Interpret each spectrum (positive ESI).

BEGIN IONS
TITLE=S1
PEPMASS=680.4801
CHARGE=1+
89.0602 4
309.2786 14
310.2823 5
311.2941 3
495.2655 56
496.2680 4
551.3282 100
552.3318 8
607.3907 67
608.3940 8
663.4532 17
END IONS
Tentatively Tris(2,4-di-tert-butylphenyl)phosphate, CC(C)(C)c1ccc(OP(=O)(Oc2ccc(C(C)(C)C)cc2C(C)(C)C)Oc2ccc(C(C)(C)C)cc2C(C)(C)C)c(C(C)(C)C)c1 (C42H63O4P, [M+NH4]+). Likely class: Organic phosphoric acids and derivatives. Confidence 0.51. It comes off at 60.7 min.
Possible structures for C42H63O4P [M+NH4]+ (probability): 0.51 Tris(2,4-di-tert-butylphenyl)phosphate, CC(C)(C)c1ccc(OP(=O)(Oc2ccc(C(C)(C)C)cc2C(C)(C)C)Oc2ccc(C(C)(C)C)cc2C(C)(C)C)c(C(C)(C)C)c1 | 0.49 none of these
Assigned peaks: 663.4532 C42H64O4P+ (NH3 lost) | 607.3907 C38H56O4P+ (C4H11N lost) | 551.3282 C34H48O4P+ (C8H19N lost) | 495.2655 C30H40O4P+ (C12H27N lost)

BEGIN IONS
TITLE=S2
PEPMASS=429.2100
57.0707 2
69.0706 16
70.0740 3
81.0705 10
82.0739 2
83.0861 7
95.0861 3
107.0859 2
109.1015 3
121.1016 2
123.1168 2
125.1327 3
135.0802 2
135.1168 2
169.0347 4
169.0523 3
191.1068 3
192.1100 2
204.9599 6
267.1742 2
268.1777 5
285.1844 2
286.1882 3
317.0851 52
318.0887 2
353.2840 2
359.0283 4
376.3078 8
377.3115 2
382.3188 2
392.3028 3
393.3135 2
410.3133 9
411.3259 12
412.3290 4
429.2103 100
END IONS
C20H38NaO4S2+; most likely C20H38O4S2 as [M+Na]+. No structure assigned. This ion alone may not settle the call. Confidence 0.82. It comes off at 61.0 min.
Assigned peaks: 429.2103 C20H38NaO4S2+ precursor | 317.0851 C12H22NaO4S2+ (C8H16 lost) | 204.9599 C4H6NaO4S2+ | 191.1068 C12H15O2+ | 169.0347 C5H13O2S2+ | 135.1168 C10H15+ | 125.1327 C9H17+ | 109.1015 C8H13+ | 107.0859 C8H11+ | 95.0861 C7H11+ | 83.0861 C6H11+ | 81.0705 C6H9+ | 69.0706 C5H9+ | 57.0707 C4H9+

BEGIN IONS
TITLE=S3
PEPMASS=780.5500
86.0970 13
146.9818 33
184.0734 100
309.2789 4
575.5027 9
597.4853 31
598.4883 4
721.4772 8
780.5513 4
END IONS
Ion formula probably C42H80NNaO8P+. Confidence 0.62. It comes off at 60.3 min.
Assigned peaks: 780.5513 C42H80NNaO8P+ precursor | 721.4772 C39H71NaO8P+ (C3H9N lost) | 575.5027 C35H68NaO4+ | 146.9818 C2H5NaO4P+ | 86.0970 C5H12N+

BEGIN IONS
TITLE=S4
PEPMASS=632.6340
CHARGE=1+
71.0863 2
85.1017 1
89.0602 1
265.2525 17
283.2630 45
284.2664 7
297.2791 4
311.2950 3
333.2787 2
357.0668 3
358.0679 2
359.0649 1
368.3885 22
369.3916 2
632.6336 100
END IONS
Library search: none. Ranked ion formulas (unconfirmed): C42H82NO2+, score 0.80. If C42H82NO2+: main product ions: 368.3885 C24H50NO+, 333.2787 C22H37O2+, 311.2950 C20H39O2+, 297.2791 C19H37O2+, 283.2630 C18H35O2+, 265.2525 C18H33O+. It comes off at 61.1 min.

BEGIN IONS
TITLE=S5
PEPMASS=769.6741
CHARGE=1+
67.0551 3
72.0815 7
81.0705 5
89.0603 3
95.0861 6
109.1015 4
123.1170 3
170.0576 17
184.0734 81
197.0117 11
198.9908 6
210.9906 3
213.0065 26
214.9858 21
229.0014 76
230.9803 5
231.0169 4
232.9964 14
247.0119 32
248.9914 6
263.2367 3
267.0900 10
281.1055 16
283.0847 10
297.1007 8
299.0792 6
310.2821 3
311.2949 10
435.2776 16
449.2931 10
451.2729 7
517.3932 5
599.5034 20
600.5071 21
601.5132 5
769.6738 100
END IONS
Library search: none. No formula scored well. Small ions: 109.1015 C8H13+, 95.0861 C7H11+, 81.0705 C6H9+, 72.0815 C4H10N+. It comes off at 60.5 min.

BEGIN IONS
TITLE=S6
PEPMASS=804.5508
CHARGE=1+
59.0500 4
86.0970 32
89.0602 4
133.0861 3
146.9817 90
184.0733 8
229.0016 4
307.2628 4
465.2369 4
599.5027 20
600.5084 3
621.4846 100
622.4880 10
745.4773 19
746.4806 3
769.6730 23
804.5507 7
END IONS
Ion formula C44H80NNaO8P+; adduct and structure open. Confidence 1.00. It comes off at 60.6 min.
Assigned peaks: 804.5507 C44H80NNaO8P+ precursor | 745.4773 C41H71NaO8P+ (C3H9N lost) | 599.5027 C37H68NaO4+ | 146.9817 C2H5NaO4P+ | 86.0970 C5H12N+

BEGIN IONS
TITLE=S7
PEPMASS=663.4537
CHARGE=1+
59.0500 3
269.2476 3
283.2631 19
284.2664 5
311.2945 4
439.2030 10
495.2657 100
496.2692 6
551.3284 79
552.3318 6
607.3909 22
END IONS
Likely Tris(2,4-di-tert-butylphenyl)phosphate, CC(C)(C)c1ccc(OP(=O)(Oc2ccc(C(C)(C)C)cc2C(C)(C)C)Oc2ccc(C(C)(C)C)cc2C(C)(C)C)c(C(C)(C)C)c1 or a close isomer (C42H63O4P, [M+H]+). Confidence 0.73. It comes off at 60.4 min.
Possible structures for C42H63O4P [M+H]+ (probability): 0.39 Tris(2,4-di-tert-butylphenyl)phosphate, CC(C)(C)c1ccc(OP(=O)(Oc2ccc(C(C)(C)C)cc2C(C)(C)C)Oc2ccc(C(C)(C)C)cc2C(C)(C)C)c(C(C)(C)C)c1 | 0.04 tris(3,5-ditert-butylphenyl) phosphate, CC(C)(C)c1cc(OP(=O)(Oc2cc(C(C)(C)C)cc(C(C)(C)C)c2)Oc2cc(C(C)(C)C)cc(C(C)(C)C)c2)cc(C(C)(C)C)c1 | 0.57 none of these
Assigned peaks: 607.3909 C38H56O4P+ (C4H8 lost) | 551.3284 C34H48O4P+ (C8H16 lost) | 495.2657 C30H40O4P+ (C12H24 lost) | 439.2030 C26H32O4P+

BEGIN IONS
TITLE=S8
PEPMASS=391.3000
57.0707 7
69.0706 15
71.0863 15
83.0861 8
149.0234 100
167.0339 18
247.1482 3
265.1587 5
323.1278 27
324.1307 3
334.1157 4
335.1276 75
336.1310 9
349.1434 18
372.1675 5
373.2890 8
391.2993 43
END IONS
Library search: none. No formula scored well. Small ions: 83.0861 C6H11+, 71.0863 C5H11+, 69.0706 C5H9+. It comes off at 60.9 min.

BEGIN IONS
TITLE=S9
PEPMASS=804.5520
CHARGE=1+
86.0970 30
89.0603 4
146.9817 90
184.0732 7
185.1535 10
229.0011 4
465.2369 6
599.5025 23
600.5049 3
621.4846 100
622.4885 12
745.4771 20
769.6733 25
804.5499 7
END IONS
Ion formula C44H80NNaO8P+; adduct and structure open. Confidence 1.00. It comes off at 61.1 min.
Assigned peaks: 804.5499 C44H80NNaO8P+ precursor | 745.4771 C41H71NaO8P+ (C3H9N lost) | 599.5025 C37H68NaO4+ | 185.1535 C11H21O2+ | 146.9817 C2H5NaO4P+ | 86.0970 C5H12N+

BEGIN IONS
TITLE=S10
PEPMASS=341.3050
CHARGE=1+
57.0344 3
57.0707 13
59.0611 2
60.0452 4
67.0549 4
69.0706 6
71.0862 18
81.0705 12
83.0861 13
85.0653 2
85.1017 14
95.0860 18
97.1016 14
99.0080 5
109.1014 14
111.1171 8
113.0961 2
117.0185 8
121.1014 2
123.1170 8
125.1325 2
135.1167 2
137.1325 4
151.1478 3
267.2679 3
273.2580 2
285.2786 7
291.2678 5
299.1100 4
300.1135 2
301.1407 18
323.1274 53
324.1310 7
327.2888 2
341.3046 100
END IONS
Ion formula probably C21H41O3+. Confidence 0.87. It comes off at 60.5 min.
Assigned peaks: 341.3046 C21H41O3+ precursor | 285.2786 C18H37O2+ (C3H4O lost) | 273.2580 C20H33+ (CH8O3 lost) | 151.1478 C11H19+ (C10H22O3 lost) | 137.1325 C10H17+ | 125.1325 C9H17+ | 123.1170 C9H15+ | 111.1171 C8H15+ | 109.1014 C8H13+ | 97.1016 C7H13+ | 95.0860 C7H11+ | 85.1017 C6H13+ | 83.0861 C6H11+ | 81.0705 C6H9+ | 71.0862 C5H11+ | 69.0706 C5H9+ | 67.0549 C5H7+ | 57.0707 C4H9+ | 57.0344 C3H5O+

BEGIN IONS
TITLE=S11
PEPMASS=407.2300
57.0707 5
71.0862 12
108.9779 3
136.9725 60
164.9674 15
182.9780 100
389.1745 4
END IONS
C20H39O4S2+; most likely C20H38O4S2 as [M+H]+. No structure assigned. Confidence 0.89. It comes off at 61.0 min.
Possible structures for C20H38O4S2 [M+H]+ (probability): 0.40 CCCCC(CC)COC(=O)CSSCC(=O)OCC(CC)CCCC | 0.06 CC(C)CCCCCOC(=O)CSSCC(=O)OCCCCCC(C)C | 0.04 octyl 2-[(2-octoxy-2-oxoethyl)disulfanyl]acetate, CCCCCCCCOC(=O)CSSCC(=O)OCCCCCCCC | 0.50 none of these
Assigned peaks: 182.9780 C4H7O4S2+ | 164.9674 C4H5O3S2+ | 136.9725 C3H5O2S2+ | 71.0862 C5H11+ | 57.0707 C4H9+

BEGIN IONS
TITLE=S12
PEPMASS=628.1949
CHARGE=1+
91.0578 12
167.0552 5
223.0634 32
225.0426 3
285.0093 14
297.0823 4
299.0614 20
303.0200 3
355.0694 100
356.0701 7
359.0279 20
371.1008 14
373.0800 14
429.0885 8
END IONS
Reads as siloxane background ion. Confidence 0.95. It comes off at 60.7 min.

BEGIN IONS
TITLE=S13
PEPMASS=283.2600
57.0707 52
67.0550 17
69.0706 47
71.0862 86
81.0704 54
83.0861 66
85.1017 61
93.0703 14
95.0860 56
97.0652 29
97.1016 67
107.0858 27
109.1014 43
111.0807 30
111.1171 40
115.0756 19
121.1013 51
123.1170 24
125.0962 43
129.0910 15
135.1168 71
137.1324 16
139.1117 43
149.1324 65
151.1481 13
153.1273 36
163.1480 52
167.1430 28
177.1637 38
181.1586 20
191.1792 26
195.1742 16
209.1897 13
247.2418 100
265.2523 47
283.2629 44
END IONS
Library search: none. No formula scored well. Small ions: 83.0861 C6H11+, 81.0704 C6H9+, 71.0862 C5H11+, 69.0706 C5H9+, 67.0550 C5H7+. It comes off at 60.6 min.

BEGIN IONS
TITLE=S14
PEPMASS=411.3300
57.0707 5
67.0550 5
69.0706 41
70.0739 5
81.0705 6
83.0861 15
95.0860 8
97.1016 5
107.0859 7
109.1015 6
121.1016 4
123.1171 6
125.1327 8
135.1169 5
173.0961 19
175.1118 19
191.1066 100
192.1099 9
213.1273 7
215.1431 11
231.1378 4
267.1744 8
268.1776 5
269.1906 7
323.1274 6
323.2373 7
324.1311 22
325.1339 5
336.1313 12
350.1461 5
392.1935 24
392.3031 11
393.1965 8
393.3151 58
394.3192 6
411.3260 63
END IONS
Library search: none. No formula scored well. Small ions: 135.1169 C10H15+, 125.1327 C9H17+, 123.1171 C9H15+, 109.1015 C8H13+, 107.0859 C8H11+, 95.0860 C7H11+, 83.0861 C6H11+, 81.0705 C6H9+, 69.0706 C5H9+. It comes off at 60.9 min.

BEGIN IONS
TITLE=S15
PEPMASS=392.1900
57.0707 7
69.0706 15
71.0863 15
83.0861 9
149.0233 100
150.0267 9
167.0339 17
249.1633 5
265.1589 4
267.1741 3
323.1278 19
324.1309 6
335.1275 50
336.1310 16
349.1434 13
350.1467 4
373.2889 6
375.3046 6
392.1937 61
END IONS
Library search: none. No formula scored well. Small ions: 83.0861 C6H11+, 71.0863 C5H11+, 69.0706 C5H9+. It comes off at 60.9 min.

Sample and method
Species: Aspergillus nidulans
Instrument: Q Exactive
Study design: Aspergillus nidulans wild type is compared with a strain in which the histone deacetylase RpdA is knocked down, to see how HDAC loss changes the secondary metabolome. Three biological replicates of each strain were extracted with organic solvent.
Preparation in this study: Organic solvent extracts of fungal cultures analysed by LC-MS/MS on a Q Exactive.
Genotype: wild type
Strain: FGSC A4
Extract: organic solvent extract
Project: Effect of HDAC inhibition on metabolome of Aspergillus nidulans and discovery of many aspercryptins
Keywords: HDAC inhibition, natural products, Secondary Metabolites, aspercryptin, fellutamide
MassIVE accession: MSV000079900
